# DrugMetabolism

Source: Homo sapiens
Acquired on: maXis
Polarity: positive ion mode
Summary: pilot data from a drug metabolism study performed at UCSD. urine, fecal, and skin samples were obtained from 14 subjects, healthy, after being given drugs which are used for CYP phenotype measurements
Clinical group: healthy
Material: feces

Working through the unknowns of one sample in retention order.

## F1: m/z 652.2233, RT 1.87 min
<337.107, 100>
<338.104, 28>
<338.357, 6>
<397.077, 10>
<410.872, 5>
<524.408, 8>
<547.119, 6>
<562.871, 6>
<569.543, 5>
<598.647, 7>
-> Best ion formula, uncertain: C36H36NaO10+. What was isolated is the M+1 isotope of that ion. Confidence 0.83.

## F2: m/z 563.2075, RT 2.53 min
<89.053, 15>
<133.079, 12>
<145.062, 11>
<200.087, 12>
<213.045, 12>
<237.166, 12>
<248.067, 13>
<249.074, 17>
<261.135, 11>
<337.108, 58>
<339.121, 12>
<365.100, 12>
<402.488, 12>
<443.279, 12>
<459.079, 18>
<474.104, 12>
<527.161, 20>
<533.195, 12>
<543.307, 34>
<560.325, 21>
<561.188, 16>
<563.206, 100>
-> Best ion formula, uncertain: C28H35O12+. This scan alone may not settle the call.

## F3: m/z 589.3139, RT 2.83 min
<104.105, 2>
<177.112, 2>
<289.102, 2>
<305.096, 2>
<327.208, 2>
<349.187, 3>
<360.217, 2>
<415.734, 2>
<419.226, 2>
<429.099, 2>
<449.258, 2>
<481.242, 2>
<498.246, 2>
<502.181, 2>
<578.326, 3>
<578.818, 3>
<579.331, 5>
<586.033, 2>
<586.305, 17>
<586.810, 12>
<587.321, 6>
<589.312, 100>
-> Mass differences fit C3H9NO2 to 498.246. Low-mass fragments fit 104.105 C5H14NO+.

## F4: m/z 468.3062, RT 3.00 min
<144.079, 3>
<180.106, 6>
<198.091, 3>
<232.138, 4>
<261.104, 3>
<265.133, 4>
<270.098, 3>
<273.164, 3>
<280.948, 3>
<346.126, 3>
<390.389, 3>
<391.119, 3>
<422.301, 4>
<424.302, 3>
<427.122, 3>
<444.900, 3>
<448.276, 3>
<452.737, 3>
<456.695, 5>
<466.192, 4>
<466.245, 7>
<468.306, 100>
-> Best ion formula, uncertain: C27H43NNaO4+. Another ion of the same compound would help confirm this.

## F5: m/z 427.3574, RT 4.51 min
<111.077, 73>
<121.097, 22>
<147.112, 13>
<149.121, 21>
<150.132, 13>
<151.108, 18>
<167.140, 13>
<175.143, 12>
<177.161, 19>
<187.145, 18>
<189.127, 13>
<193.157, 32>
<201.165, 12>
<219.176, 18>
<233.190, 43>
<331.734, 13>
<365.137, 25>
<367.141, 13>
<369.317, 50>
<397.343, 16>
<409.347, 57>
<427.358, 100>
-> Best ion formula, uncertain: C29H47O2+.

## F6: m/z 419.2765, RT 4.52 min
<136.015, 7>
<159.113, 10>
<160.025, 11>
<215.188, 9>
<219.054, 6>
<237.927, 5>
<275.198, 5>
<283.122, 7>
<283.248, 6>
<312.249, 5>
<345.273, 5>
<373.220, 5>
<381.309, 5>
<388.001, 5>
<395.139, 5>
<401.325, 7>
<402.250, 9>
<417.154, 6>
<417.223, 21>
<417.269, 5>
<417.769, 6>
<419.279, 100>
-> Mass differences fit NH3 to 402.250, C2H2O3 to 345.273.

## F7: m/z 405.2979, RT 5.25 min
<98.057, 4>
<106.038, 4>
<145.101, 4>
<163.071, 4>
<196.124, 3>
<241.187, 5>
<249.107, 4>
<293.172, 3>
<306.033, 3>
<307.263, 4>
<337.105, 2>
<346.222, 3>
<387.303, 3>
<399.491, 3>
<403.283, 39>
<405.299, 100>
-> The ion is C23H42NaO4+. Another ion of the same compound would help confirm this.

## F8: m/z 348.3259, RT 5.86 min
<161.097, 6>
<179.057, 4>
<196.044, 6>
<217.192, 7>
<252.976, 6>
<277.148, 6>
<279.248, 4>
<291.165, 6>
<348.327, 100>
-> Best ion formula, uncertain: C23H42NO+.

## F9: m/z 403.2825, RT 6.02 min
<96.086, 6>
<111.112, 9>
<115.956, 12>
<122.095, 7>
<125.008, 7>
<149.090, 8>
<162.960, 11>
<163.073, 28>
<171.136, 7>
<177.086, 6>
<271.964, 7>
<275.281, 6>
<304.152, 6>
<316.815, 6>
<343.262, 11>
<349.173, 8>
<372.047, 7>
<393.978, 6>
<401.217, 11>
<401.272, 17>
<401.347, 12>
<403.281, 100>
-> Mass differences fit C2H4O2 to 343.262. Low-mass fragments fit 149.090 C5H13N2O3+.

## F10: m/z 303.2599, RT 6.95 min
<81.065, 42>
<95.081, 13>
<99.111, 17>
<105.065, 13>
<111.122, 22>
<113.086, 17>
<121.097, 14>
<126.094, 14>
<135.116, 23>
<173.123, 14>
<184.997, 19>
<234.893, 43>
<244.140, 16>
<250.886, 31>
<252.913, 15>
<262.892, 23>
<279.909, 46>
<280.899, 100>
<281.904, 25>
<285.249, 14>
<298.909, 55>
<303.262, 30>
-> Mass differences fit H2O to 285.249.
